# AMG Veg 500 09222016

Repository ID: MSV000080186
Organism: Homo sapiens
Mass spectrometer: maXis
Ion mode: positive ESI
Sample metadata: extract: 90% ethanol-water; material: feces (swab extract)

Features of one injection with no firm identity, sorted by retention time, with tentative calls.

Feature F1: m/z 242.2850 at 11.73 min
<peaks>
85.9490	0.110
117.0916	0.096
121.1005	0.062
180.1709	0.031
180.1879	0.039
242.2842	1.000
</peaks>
Tentative composition C16H36N+.

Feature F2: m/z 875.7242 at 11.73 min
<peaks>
283.2633	1.000 <C18H35O2+>
284.2676	0.187
311.2950	0.863 <C20H39O2+>
312.2990	0.165
</peaks>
Tentative composition C50H99O11+. Confidence 0.80.

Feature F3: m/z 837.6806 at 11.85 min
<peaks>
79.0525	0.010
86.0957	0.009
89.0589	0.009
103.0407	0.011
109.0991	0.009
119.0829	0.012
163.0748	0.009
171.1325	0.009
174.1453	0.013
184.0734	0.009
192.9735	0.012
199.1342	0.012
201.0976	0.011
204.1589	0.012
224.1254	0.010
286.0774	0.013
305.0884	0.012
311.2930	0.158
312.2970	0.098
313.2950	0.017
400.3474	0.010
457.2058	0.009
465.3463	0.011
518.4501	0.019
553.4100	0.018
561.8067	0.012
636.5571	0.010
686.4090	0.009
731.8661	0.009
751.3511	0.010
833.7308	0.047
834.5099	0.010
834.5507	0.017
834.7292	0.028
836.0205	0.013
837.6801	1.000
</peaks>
Fragments with one fitting formula: 89.0589 C4H9O2+, 86.0957 C5H12N+.

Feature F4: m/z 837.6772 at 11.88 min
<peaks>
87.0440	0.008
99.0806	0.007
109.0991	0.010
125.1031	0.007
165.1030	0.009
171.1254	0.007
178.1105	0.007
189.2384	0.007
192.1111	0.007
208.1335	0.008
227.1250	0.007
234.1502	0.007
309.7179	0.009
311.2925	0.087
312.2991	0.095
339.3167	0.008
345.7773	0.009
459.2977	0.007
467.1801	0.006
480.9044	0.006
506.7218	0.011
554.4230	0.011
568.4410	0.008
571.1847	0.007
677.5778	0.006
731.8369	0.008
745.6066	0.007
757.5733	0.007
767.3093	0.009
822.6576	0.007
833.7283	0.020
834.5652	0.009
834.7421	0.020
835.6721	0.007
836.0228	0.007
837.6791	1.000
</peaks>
Fragments with one fitting formula: 99.0806 C6H11O+, 87.0440 C4H7O2+.

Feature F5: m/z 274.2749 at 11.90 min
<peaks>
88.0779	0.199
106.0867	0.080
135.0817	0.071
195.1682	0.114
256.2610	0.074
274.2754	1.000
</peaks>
Ion formula C16H36NO2+; adduct and structure open.

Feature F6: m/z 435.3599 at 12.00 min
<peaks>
85.0998	0.059
98.9833	1.000 <H4O4P+>
116.9922	0.160
120.0116	0.044
121.1029	0.075
209.1218	0.040
263.0489	0.042
271.8736	0.051
414.3383	0.048
433.4435	0.056
</peaks>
Tentatively Tris(2-ethylhexyl)phosphate, CCCCC(CC)COP(=O)(OCC(CC)CCCC)OCC(CC)CCCC or a related isomer (C24H51O4P, [M+H]+). Class: Organic phosphoric acids and derivatives. A better scan would help confirm this. Confidence 0.51.
Ranked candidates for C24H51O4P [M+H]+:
Tris(2-ethylhexyl)phosphate, CCCCC(CC)COP(=O)(OCC(CC)CCCC)OCC(CC)CCCC 0.27
not listed 0.73

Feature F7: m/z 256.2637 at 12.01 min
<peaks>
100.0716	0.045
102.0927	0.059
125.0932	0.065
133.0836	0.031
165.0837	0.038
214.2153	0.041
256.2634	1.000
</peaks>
Tentative composition C16H34NO+.

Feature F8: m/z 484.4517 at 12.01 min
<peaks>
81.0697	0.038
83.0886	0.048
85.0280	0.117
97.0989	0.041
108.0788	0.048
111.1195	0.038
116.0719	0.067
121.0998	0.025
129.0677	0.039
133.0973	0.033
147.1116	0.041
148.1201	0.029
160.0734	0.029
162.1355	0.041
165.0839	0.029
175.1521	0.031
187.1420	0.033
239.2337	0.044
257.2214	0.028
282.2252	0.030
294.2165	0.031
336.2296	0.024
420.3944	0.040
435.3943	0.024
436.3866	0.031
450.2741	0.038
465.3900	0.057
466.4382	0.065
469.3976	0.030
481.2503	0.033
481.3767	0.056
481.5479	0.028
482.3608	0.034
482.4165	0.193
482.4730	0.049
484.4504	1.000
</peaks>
Fragments with one fitting formula: 147.1116 C6H15N2O2+, 85.0280 C4H5O2+, 81.0697 C6H9+.

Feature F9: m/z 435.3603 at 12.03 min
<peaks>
93.0574	0.088
98.9843	1.000 <H4O4P+>
115.9565	0.044
116.9916	0.099
124.1213	0.050
163.0787	0.061
167.0744	0.061
172.1096	0.036
221.1567	0.050
232.0138	0.065
283.2615	0.091
291.1129	0.036
296.2576	0.061
344.8120	0.065
373.7807	0.053
399.3415	0.030
433.3595	0.050
</peaks>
Tentatively Tris(2-ethylhexyl)phosphate, CCCCC(CC)COP(=O)(OCC(CC)CCCC)OCC(CC)CCCC or a related isomer (C24H51O4P, [M+H]+). Class: Organic phosphoric acids and derivatives. Confidence 0.55.
Ranked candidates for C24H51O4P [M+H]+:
Tris(2-ethylhexyl)phosphate, CCCCC(CC)COP(=O)(OCC(CC)CCCC)OCC(CC)CCCC 0.33
didodecyl hydrogen phosphate, CCCCCCCCCCCCOP(=O)(O)OCCCCCCCCCCCC 0.03
trioctyl phosphate, CCCCCCCCOP(=O)(OCCCCCCCC)OCCCCCCCC 0.03
not listed 0.61

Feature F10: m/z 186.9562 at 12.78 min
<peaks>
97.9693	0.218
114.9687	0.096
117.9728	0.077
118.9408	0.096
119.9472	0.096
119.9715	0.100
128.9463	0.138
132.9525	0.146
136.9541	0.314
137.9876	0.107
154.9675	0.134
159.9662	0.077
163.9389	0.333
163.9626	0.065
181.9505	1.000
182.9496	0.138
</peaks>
Reads as inorganic or metal-containing ion. Confidence 0.80.

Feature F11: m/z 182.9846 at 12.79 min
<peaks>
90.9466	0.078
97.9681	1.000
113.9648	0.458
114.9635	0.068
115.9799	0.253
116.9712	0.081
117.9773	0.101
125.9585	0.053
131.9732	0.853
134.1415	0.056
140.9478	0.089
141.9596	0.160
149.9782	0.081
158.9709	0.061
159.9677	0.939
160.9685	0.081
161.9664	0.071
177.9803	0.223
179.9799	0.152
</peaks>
Reads as inorganic or metal-containing ion. Confidence 0.80.

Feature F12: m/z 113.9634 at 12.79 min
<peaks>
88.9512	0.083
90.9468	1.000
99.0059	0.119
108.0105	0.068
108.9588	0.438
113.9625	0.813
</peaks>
Reads as inorganic or metal-containing ion. Confidence 0.80.

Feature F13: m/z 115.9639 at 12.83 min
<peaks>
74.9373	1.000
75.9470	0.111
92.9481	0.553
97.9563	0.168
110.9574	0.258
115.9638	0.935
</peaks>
Likely nickel adduct ion: NiC2H4NO+. Confidence 0.61.

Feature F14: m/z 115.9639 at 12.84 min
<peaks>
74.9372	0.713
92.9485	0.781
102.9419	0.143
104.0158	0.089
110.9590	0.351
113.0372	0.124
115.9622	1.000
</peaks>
Reads as inorganic or metal-containing ion. Confidence 0.80.

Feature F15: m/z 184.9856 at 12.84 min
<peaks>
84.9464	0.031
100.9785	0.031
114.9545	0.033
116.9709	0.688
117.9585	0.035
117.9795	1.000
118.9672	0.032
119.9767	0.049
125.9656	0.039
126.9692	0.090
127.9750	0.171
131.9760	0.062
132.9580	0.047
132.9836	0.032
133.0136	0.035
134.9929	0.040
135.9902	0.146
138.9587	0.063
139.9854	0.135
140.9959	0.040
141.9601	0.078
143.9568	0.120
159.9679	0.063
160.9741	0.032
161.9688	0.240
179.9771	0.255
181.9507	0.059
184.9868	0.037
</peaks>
Reads as inorganic or metal-containing ion. Confidence 0.80.

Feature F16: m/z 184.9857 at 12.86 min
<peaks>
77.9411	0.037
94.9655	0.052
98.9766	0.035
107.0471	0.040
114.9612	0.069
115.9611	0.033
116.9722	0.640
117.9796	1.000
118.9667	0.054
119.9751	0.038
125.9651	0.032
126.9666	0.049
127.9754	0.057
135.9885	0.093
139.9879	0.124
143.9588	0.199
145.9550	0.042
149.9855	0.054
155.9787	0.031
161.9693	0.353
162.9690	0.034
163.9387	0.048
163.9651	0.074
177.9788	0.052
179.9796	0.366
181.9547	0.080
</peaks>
Reads as inorganic or metal-containing ion. Confidence 0.80.
